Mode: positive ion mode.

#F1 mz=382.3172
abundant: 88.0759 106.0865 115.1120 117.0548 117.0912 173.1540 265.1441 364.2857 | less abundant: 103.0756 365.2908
The ion is C19H44NO6+. Retention 9.7 min.
Annotated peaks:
- m/z 103.0756 C5H11O2+
- m/z 115.1120 C7H15O+
- m/z 117.0548 C5H9O3+
- m/z 117.0912 C6H13O2+
- m/z 173.1540 C10H21O2+

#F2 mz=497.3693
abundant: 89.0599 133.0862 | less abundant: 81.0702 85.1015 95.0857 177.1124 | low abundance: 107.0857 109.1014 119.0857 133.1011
[M+H]+ of C25H52O9; a weak lead is CCCCCCCCCOCCOCCOCCOCCOCCOCCOCCOCCO or something close to it. Retention 10.0 min.
Chance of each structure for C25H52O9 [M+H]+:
- CCCCCCCCCOCCOCCOCCOCCOCCOCCOCCOCCO (0.26)
- not listed (0.74)
Annotated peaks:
- m/z 81.0702 C6H9+
- m/z 85.1015 C6H13+
- m/z 89.0599 C4H9O2+
- m/z 95.0857 C7H11+
- m/z 107.0857 C8H11+
- m/z 109.1014 C8H13+
- m/z 119.0857 C9H11+
- m/z 177.1124 C8H17O4+

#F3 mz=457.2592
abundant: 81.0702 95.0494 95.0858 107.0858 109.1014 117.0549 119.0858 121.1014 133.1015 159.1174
Ion formula probably C27H37O6+. Retention 10.1 min.
Annotated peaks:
- m/z 81.0702 C6H9+
- m/z 95.0494 C6H7O+
- m/z 95.0858 C7H11+
- m/z 107.0858 C8H11+
- m/z 109.1014 C8H13+
- m/z 117.0549 C5H9O3+
- m/z 119.0858 C9H11+
- m/z 121.1014 C9H13+
- m/z 159.1174 C12H15+

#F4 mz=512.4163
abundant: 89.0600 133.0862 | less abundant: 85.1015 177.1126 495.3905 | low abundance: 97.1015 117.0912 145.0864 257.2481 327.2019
[M+NH4]+ of C26H54O8; a weak lead is Dodecylheptaglycol, CCCCCCCCCCCCOCCOCCOCCOCCOCCOCCOCCO or something close to it. Class: Organooxygen compounds. Retention 10.2 min.
Chance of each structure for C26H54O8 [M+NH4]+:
- Dodecylheptaglycol, CCCCCCCCCCCCOCCOCCOCCOCCOCCOCCOCCO (0.69)
- not listed (0.31)
Annotated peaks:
- m/z 85.1015 C6H13+
- m/z 89.0600 C4H9O2+
- m/z 97.1015 C7H13+
- m/z 117.0912 C6H13O2+
- m/z 145.0864 C7H13O3+
- m/z 177.1126 C8H17O4+
- m/z 257.2481 C16H33O2+
- m/z 327.2019 C14H31O8+
- m/z 495.3905 C26H55O8+ loss of NH3

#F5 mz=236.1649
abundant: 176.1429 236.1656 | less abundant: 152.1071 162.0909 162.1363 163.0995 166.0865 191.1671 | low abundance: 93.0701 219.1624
Likely formula C14H21NO2 ([M+H]+, ion C14H22NO2+). Retention 10.5 min.
Chance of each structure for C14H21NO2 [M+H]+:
- 2,6-ditert-butyl-4-nitrosophenol, CC(C)(C)c1cc(N=O)cc(C(C)(C)C)c1O (0.12)
- not listed (0.88)
Annotated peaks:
- m/z 93.0701 C7H9+
- m/z 152.1071 C9H14NO+ loss of C5H8O
- m/z 162.0909 C10H12NO+ loss of C4H10O
- m/z 163.0995 C10H13NO+•
- m/z 166.0865 C9H12NO2+ loss of C5H10
- m/z 176.1429 C12H18N+ loss of C2H4O2
- m/z 191.1671 C13H21N+•
- m/z 219.1624 C14H21NO+•
- m/z 236.1656 C14H22NO2+ precursor

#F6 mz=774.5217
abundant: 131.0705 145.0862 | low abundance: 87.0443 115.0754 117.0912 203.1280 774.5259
Likely formula C37H72O15 ([M+NH4]+, ion C37H76NO15+). Retention 10.6 min.
Annotated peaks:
- m/z 87.0443 C4H7O2+
- m/z 131.0705 C6H11O3+
- m/z 145.0862 C7H13O3+
- m/z 774.5259 C37H76NO15+ precursor

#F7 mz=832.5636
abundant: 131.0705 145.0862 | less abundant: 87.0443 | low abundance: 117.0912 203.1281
Ion formula probably C40H82NO16+. Retention 10.8 min.
Annotated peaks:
- m/z 87.0443 C4H7O2+
- m/z 131.0705 C6H11O3+
- m/z 145.0862 C7H13O3+

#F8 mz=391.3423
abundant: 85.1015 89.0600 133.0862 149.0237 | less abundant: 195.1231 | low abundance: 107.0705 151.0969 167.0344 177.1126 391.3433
Likely 2-[2-[2-(2-tetradecoxyethoxy)ethoxy]ethoxy]ethanol, CCCCCCCCCCCCCCOCCOCCOCCOCCO or a close isomer (C22H46O5, [M+H]+). Retention 11.2 min.
Chance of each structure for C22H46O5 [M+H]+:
- 2-[2-[2-(2-tetradecoxyethoxy)ethoxy]ethoxy]ethanol, CCCCCCCCCCCCCCOCCOCCOCCOCCO (0.70)
- not listed (0.30)
Annotated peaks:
- m/z 85.1015 C6H13+
- m/z 107.0705 C4H11O3+
- m/z 151.0969 C6H15O4+
- m/z 195.1231 C8H19O5+
- m/z 391.3433 C22H47O5+ precursor

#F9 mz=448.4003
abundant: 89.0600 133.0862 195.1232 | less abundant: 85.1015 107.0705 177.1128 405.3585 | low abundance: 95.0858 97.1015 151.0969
Ion formula probably C25H54NO5+. Retention 11.6 min.
Annotated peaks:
- m/z 85.1015 C6H13+
- m/z 95.0858 C7H11+
- m/z 97.1015 C7H13+
- m/z 107.0705 C4H11O3+
- m/z 151.0969 C6H15O4+
- m/z 195.1232 C8H19O5+
- m/z 405.3585 C23H49O5+ loss of C2H5N

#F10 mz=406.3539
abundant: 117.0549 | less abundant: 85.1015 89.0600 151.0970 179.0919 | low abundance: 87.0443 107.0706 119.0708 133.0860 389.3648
[M+NH4]+ of C22H44O5; a weak lead is methyl 2-[2-(2-pentadecoxyethoxy)ethoxy]acetate, CCCCCCCCCCCCCCCOCCOCCOCC(=O)OC or something close to it. Retention 11.9 min.
Chance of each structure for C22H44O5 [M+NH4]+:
- methyl 2-[2-(2-pentadecoxyethoxy)ethoxy]acetate, CCCCCCCCCCCCCCCOCCOCCOCC(=O)OC (0.54)
- not listed (0.46)
Annotated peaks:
- m/z 85.1015 C6H13+
- m/z 87.0443 C4H7O2+
- m/z 107.0706 C4H11O3+
- m/z 117.0549 C5H9O3+
- m/z 119.0708 C5H11O3+
- m/z 151.0970 C6H15O4+
- m/z 179.0919 C7H15O5+

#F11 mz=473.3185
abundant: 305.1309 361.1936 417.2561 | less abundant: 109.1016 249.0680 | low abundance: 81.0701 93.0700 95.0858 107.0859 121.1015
Ion formula probably C29H46O3P+. This ion alone may not settle the call. Retention 11.9 min.
Annotated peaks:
- m/z 81.0701 C6H9+
- m/z 93.0700 C7H9+
- m/z 95.0858 C7H11+
- m/z 107.0859 C8H11+
- m/z 109.1016 C8H13+
- m/z 121.1015 C9H13+
- m/z 249.0680 C13H14O3P+
- m/z 305.1309 C17H22O3P+
- m/z 361.1936 C21H30O3P+
- m/z 417.2561 C25H38O3P+ loss of C4H8

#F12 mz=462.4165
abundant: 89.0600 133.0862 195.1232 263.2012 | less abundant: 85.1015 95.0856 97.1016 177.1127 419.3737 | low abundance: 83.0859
[M+NH4]+ of C26H52O5; a weak lead is 2-[2-[2-(2-octadec-9-enoxyethoxy)ethoxy]ethoxy]ethanol, CCCCCCCCC=CCCCCCCCCOCCOCCOCCOCCO or something close to it. Retention 11.9 min.
Chance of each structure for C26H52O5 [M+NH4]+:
- 2-[2-[2-(2-octadec-9-enoxyethoxy)ethoxy]ethoxy]ethanol, CCCCCCCCC=CCCCCCCCCOCCOCCOCCOCCO (0.59)
- not listed (0.41)
Annotated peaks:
- m/z 83.0859 C6H11+
- m/z 85.1015 C6H13+
- m/z 95.0856 C7H11+
- m/z 97.1016 C7H13+
- m/z 195.1232 C8H19O5+
- m/z 419.3737 C24H51O5+ loss of C2H5N

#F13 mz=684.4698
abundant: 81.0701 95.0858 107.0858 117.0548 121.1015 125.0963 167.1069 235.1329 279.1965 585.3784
Likely formula C37H62O10 ([M+NH4]+, ion C37H66NO10+). Retention 12.0 min.
Annotated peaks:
- m/z 81.0701 C6H9+
- m/z 95.0858 C7H11+
- m/z 107.0858 C8H11+
- m/z 117.0548 C5H9O3+
- m/z 121.1015 C9H13+
- m/z 125.0963 C8H13O+
- m/z 167.1069 C10H15O2+
- m/z 235.1329 C14H19O3+
- m/z 279.1965 C17H27O3+
- m/z 585.3784 C35H53O7+ loss of C2H13NO3

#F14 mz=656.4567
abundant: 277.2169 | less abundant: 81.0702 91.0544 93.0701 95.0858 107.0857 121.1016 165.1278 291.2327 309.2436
By mass alone: 165.1278 C11H17O+, 121.1016 C9H13+, 107.0857 C8H11+, 95.0858 C7H11+, 93.0701 C7H9+, 91.0544 C7H7+, 81.0702 C6H9+. Ranked ion formulas (unconfirmed): C36H66NO7S+ (100% of fragment height). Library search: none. Retention 12.0 min.

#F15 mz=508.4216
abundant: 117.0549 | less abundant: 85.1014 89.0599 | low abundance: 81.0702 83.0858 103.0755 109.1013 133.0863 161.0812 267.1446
[M+NH4]+ of C27H54O7; a weak lead is CCCCCCCCCCCCCCCCOCCOCCOCCOCCOCC(=O)OC or something close to it. Class: Carboxylic acids and derivatives. Retention 12.1 min.
Chance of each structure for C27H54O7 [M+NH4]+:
- CCCCCCCCCCCCCCCCOCCOCCOCCOCCOCC(=O)OC (0.56)
- not listed (0.44)
Annotated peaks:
- m/z 81.0702 C6H9+
- m/z 85.1014 C6H13+
- m/z 103.0755 C5H11O2+
- m/z 109.1013 C8H13+
- m/z 117.0549 C5H9O3+
- m/z 161.0812 C7H13O4+
- m/z 267.1446 C11H23O7+

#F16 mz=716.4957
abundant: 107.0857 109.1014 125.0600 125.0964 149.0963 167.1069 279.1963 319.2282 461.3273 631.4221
[M+NH4]+ of C38H66O11; a weak lead is CCC1(C2OC(C3OC(CO)(OC)C(C)CC3C)CC2C)CCC(C2(C)CCC3(CC(O)C(C)C(C(C)C(OC)C(C)C(=O)OC)O3)O2)O1 or something close to it. Retention 12.1 min.
Chance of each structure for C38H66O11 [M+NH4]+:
- CCC1(C2OC(C3OC(CO)(OC)C(C)CC3C)CC2C)CCC(C2(C)CCC3(CC(O)C(C)C(C(C)C(OC)C(C)C(=O)OC)O3)O2)O1 (0.11)
- CCOC(=O)C(C)C(OC)C(C)C1OC2(CCC(C)(C3CCC(CC)(C4OC(C5OC(O)(CO)C(C)CC5C)CC4C)O3)O2)CC(O)C1C (in silico) (0.03)
- not listed (0.86)
Annotated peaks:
- m/z 107.0857 C8H11+
- m/z 109.1014 C8H13+
- m/z 125.0600 C7H9O2+
- m/z 125.0964 C8H13O+
- m/z 149.0963 C10H13O+
- m/z 167.1069 C10H15O2+
- m/z 279.1963 C17H27O3+
- m/z 319.2282 C20H31O3+
- m/z 631.4221 C37H59O8+ loss of CH11NO3

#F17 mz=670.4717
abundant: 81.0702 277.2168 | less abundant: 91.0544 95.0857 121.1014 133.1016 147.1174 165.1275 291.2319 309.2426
Ranked ion formulas (unconfirmed): C37H68NO7S+ (100% of fragment height). Assuming C37H68NO7S+: main product ions: 309.2426 C19H33O3+, 291.2319 C19H31O2+, 277.2168 C18H29O2+, 165.1275 C11H17O+, 147.1174 C11H15+, 121.1014 C9H13+, 95.0857 C7H11+, 91.0544 C7H7+, 81.0702 C6H9+. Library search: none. Retention 12.3 min.

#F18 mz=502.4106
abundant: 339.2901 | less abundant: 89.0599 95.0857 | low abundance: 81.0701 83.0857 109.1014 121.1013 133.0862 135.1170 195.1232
Ion formula probably C28H56NO6+. Retention 12.3 min.
Annotated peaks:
- m/z 81.0701 C6H9+
- m/z 83.0857 C6H11+
- m/z 95.0857 C7H11+
- m/z 109.1014 C8H13+
- m/z 121.1013 C9H13+
- m/z 135.1170 C10H15+
- m/z 195.1232 C8H19O5+
- m/z 339.2901 C21H39O3+

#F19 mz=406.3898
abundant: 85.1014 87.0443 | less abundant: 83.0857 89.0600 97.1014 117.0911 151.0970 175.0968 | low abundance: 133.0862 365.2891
Likely formula C23H48O4 ([M+NH4]+, ion C23H52NO4+). Retention 12.3 min.
Chance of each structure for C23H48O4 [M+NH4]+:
- CCCCCCCCCCCCCCOCC(C)OCC(C)OCC(C)O (0.22)
- 2-[2-(2-tetradecoxypropoxy)propoxy]propan-1-ol, CCCCCCCCCCCCCCOC(C)COC(C)COC(C)CO (0.03)
- not listed (0.75)
Annotated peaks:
- m/z 83.0857 C6H11+
- m/z 85.1014 C6H13+
- m/z 87.0443 C4H7O2+
- m/z 97.1014 C7H13+
- m/z 117.0911 C6H13O2+
- m/z 151.0970 C6H15O4+

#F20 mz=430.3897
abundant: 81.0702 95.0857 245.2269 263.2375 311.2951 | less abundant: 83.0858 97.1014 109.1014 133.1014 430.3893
The ion is C25H52NO4+. This scan alone may not settle the call. Retention 12.4 min.
Annotated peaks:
- m/z 81.0702 C6H9+
- m/z 83.0858 C6H11+
- m/z 95.0857 C7H11+
- m/z 97.1014 C7H13+
- m/z 109.1014 C8H13+
- m/z 311.2951 C20H39O2+
- m/z 430.3893 C25H52NO4+ precursor

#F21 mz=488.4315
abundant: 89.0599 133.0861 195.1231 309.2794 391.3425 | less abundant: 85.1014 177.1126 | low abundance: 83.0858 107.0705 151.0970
Ion formula probably C28H58NO5+. Retention 12.9 min.
Annotated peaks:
- m/z 83.0858 C6H11+
- m/z 85.1014 C6H13+
- m/z 107.0705 C4H11O3+
- m/z 151.0970 C6H15O4+
- m/z 195.1231 C8H19O5+
- m/z 391.3425 C22H47O5+ loss of C6H11N

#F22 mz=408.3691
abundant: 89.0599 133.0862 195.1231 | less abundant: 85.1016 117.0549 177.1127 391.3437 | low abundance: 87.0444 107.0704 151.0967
[M+NH4]+ of C22H46O5; a weak lead is 2-[2-[2-(2-tetradecoxyethoxy)ethoxy]ethoxy]ethanol, CCCCCCCCCCCCCCOCCOCCOCCOCCO or something close to it. Class: Organooxygen compounds. Retention 13.0 min.
Chance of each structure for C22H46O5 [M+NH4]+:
- 2-[2-[2-(2-tetradecoxyethoxy)ethoxy]ethoxy]ethanol, CCCCCCCCCCCCCCOCCOCCOCCOCCO (0.39)
- not listed (0.61)
Annotated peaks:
- m/z 85.1016 C6H13+
- m/z 87.0444 C4H7O2+
- m/z 107.0704 C4H11O3+
- m/z 117.0549 C5H9O3+
- m/z 151.0967 C6H15O4+
- m/z 195.1231 C8H19O5+
- m/z 391.3437 C22H47O5+ loss of NH3

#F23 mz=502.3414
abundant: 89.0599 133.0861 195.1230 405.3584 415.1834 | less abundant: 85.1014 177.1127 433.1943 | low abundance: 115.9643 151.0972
[M+NH4]+ of C23H48O8S; a weak lead is CCCCCCCCCCCCCCCOCCOCCOCCOCCOS(=O)(=O)O or something close to it. Retention 13.1 min.
Chance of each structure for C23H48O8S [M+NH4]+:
- CCCCCCCCCCCCCCCOCCOCCOCCOCCOS(=O)(=O)O (0.61)
- not listed (0.39)
Annotated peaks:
- m/z 85.1014 C6H13+
- m/z 89.0599 C4H9O2+
- m/z 151.0972 C6H15O4+
- m/z 177.1127 C8H17O4+
- m/z 195.1230 C8H19O5+
- m/z 405.3584 C23H49O5+ loss of H3NO3S

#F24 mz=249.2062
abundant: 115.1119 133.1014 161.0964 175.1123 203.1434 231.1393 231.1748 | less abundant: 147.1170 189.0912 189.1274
Ion formula probably C13H29O4+. The call may need more than this one scan. Some main peaks are unassigned, so the spectrum may be mixed. Retention 13.5 min.

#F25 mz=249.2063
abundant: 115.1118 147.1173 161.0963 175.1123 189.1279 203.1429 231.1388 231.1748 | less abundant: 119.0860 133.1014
Ion formula probably C13H29O4+. The call may need more than this one scan. Some main peaks are unassigned, so the spectrum may be mixed. Retention 15.0 min.

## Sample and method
Source given for the study: environmental samples
Instrument: Q Exactive
Sample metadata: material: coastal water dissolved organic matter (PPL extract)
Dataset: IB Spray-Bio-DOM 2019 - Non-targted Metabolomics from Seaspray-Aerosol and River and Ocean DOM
